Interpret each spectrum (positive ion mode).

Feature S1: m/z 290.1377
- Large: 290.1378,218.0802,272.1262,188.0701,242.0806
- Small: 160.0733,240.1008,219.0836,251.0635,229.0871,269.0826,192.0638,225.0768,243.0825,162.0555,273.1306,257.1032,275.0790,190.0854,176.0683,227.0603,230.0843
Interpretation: Ion C16H20NO4+, likely [M+H]+ of C16H19NO4; structure open. Likely class: Quinolines and derivatives. Confidence 0.89. Elutes at 123 s.
Peak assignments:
- 188.0701 = C11H10NO2+
- 190.0854 = C11H12NO2+
- 192.0638 = C10H10NO3+ (loss of C6H10O)
- 218.0802 = C12H12NO3+ (loss of C4H8O)
- 240.1008 = C15H14NO2+ (loss of CH6O2)
- 242.0806 = C14H12NO3+ (loss of C2H8O)
- 272.1262 = C16H18NO3+ (loss of H2O)
- 290.1378 = C16H20NO4+ (precursor)
Ranked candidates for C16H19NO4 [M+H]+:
- Balfourodine, COc1cccc2c(=O)c3c(n(C)c12)OC(C(C)(C)O)C3 0.12
- COc1cccc2c3c(c(=O)n(C)c12)CC(C(C)(C)O)O3 0.12
- COc1c2c(nc3c(OC)cccc13)OC(C)(C)C(O)C2 0.07
- COc1c2c(nc3c(OC)cccc13)OC(C(C)(C)O)C2 0.04
- none of these 0.65

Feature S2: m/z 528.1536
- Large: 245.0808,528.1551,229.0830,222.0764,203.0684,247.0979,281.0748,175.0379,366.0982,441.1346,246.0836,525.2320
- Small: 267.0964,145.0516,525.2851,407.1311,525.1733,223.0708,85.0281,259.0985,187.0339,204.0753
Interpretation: Ion C23H30NO11S+, likely [M+H]+ of C23H29NO11S; structure open. A better scan would help confirm this. Confidence 0.73. Elutes at 123 s.
Peak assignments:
- 85.0281 = C4H5O2+
- 145.0516 = C9H7NO+•
- 175.0379 = C10H7O3+
- 203.0684 = C12H11O3+
- 245.0808 = C14H13O4+
- 259.0985 = C12H19O4S+
- 366.0982 = C17H20NO6S+
- 407.1311 = C20H23O9+
- 528.1551 = C23H30NO11S+ (precursor)
Ranked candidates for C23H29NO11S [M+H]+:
- CC1(C)Oc2ccc3ccc(=O)oc3c2C(SCC(N)C(=O)O)C1OC1OC(CO)C(O)C(O)C1O (in silico) 0.14
- none of these 0.86

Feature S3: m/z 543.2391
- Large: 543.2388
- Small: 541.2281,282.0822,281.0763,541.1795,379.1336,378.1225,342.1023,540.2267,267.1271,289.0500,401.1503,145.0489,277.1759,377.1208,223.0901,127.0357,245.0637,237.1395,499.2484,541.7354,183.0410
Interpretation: The ion is C24H40NaO12+. Another ion of the same compound would help confirm this. Elutes at 123 s.

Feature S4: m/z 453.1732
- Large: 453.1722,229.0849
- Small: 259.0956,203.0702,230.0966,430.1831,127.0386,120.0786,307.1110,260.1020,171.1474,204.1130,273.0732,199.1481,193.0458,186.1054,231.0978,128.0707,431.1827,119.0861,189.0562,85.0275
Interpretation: Best ion formula, uncertain: C20H30NaO10+. Another ion of the same compound would help confirm this. Confidence 0.60. Elutes at 126 s.
Peak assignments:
- 85.0275 = C4H5O2+
- 127.0386 = C6H7O3+
- 193.0458 = C8H10NaO4+
- 199.1481 = C15H19+
- 203.0702 = C12H11O3+
- 204.1130 = C13H16O2+•
- 229.0849 = C14H13O3+
- 273.0732 = C13H14NaO5+
- 430.1831 = C20H30O10+•
- 453.1722 = C20H30NaO10+ (precursor)

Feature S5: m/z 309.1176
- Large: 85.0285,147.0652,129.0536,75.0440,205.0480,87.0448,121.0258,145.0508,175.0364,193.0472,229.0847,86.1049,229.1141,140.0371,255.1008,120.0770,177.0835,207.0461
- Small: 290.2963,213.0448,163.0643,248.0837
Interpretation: Precursor loses C6H10O5 to 147.0652, C6H12O6 to 129.0536. By mass alone: 85.0285 C4H5O2+, 75.0440 C3H7O2+. No confident formula. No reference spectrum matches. Elutes at 127 s.

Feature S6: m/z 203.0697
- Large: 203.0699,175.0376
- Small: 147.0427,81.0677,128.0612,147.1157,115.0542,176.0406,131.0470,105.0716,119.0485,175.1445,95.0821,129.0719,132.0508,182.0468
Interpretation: Ion C12H11O3+, likely [M+H]+ of C12H10O3; structure open. Confidence 0.75. Elutes at 128 s.
Peak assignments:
- 115.0542 = C9H7+ (loss of C3H4O3)
- 119.0485 = C8H7O+ (loss of C4H4O2)
- 147.0427 = C9H7O2+ (loss of C3H4O)
- 175.0376 = C10H7O3+ (loss of C2H4)
- 203.0699 = C12H11O3+ (precursor)
Ranked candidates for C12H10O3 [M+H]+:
- 8-hydroxy-7-prop-2-enylchromen-2-one, C=CCc1ccc2ccc(=O)oc2c1O 0.06
- 7-hydroxy-6-prop-2-enylchromen-2-one, C=CCc1cc2ccc(=O)oc2cc1O 0.04
- none of these 0.90

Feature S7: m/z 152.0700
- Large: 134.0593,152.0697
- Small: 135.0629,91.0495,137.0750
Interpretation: Ion C8H10NO2+, likely [M+H]+ of C8H9NO2; structure open. A better scan would help confirm this. Confidence 0.93. Elutes at 129 s.
Peak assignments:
- 134.0593 = C8H8NO+ (loss of H2O)
- 152.0697 = C8H10NO2+ (precursor)
Ranked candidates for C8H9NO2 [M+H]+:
- N-Methylanthranilic Acid, CNc1ccccc1C(=O)O 0.14
- 2-Amino-3-methylbenzoic acid, Cc1cccc(C(=O)O)c1N 0.06
- none of these 0.80

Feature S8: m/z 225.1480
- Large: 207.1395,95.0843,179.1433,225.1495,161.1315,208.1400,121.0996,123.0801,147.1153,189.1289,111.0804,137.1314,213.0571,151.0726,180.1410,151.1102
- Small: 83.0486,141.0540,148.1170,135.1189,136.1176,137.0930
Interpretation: Precursor loses CH2O2 to 179.1433, CH2O2 + H2O to 161.1315. By mass alone: 161.1315 C12H17+, 141.0540 C7H9O3+, 137.1314 C10H17+, 123.0801 C8H11O+, 111.0804 C7H11O+, 95.0843 C7H11+. No confident formula. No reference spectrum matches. Elutes at 130 s.

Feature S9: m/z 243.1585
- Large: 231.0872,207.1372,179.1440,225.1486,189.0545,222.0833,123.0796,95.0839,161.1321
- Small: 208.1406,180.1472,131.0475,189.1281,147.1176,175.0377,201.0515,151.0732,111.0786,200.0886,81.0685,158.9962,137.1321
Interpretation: The ion is C13H23O4+. Another ion of the same compound would help confirm this. Elutes at 134 s.

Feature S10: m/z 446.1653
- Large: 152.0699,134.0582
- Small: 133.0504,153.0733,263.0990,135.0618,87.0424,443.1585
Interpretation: Ion C19H28NO11+, likely [M+H]+ of C19H27NO11; structure open. A better scan would help confirm this. Confidence 0.74. Elutes at 134 s.
Peak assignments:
- 152.0699 = C8H10NO2+
Ranked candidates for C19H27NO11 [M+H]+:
- Lucuminamide, NC(=O)C(OC1OC(COC2OCC(O)C(O)C2O)C(O)C(O)C1O)c1ccccc1 0.27
- none of these 0.73

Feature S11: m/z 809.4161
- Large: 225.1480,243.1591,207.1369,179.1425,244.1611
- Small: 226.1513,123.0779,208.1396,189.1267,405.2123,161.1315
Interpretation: Best ion formula, uncertain: C38H65O18+. Confidence 0.51. Elutes at 134 s.
Peak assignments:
- 161.1315 = C12H17+
- 179.1425 = C12H19O+
- 189.1267 = C13H17O+
- 207.1369 = C13H19O2+
- 225.1480 = C13H21O3+
- 243.1591 = C13H23O4+

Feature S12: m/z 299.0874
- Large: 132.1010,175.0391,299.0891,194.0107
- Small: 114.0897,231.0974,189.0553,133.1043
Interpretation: Best ion formula, uncertain: C15H16NaO5+. A better scan would help confirm this. Much of the strong signal is not assigned to this ion. Elutes at 135 s.

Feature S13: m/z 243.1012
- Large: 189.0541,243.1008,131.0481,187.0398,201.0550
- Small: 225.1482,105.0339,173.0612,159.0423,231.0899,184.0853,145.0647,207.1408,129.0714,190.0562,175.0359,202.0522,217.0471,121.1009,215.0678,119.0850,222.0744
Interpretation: The ion is C15H15O3+. A better scan would help confirm this. Confidence 0.97. Elutes at 136 s.
Peak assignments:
- 105.0339 = C7H5O+
- 119.0850 = C9H11+
- 131.0481 = C9H7O+
- 145.0647 = C10H9O+ (loss of C5H6O2)
- 189.0541 = C11H9O3+ (loss of C4H6)
- 243.1008 = C15H15O3+ (precursor)
Ranked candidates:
- Meranzin, COc1ccc2ccc(=O)oc2c1CC(O)C(C)(C)O as [M+H-2H2O]+ 0.06
- Auraptenol, C=C(C)C(O)Cc1c(OC)ccc2ccc(=O)oc12 as [M+H-H2O]+ 0.05
- none of these 0.89

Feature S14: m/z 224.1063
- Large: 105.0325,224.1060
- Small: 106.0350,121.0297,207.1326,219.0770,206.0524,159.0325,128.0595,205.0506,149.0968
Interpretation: The ion is C15H14NO+. A better scan would help confirm this. Confidence 0.94. Elutes at 141 s.
Peak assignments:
- 105.0325 = C7H5O+
- 224.1060 = C15H14NO+ (precursor)

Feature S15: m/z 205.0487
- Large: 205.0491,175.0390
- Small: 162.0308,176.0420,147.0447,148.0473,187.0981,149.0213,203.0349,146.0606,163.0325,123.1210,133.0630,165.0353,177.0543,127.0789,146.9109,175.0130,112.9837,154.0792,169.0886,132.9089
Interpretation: The ion is C11H9O4+. A better scan would help confirm this. Elutes at 142 s.

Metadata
Species: Citrus sinensis
Acquired on: maXis 4G
Preparation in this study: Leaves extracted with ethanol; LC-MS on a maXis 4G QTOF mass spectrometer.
Extract: ethanol
Material: leaf
Method: maXis 4G LC-MS
Dataset: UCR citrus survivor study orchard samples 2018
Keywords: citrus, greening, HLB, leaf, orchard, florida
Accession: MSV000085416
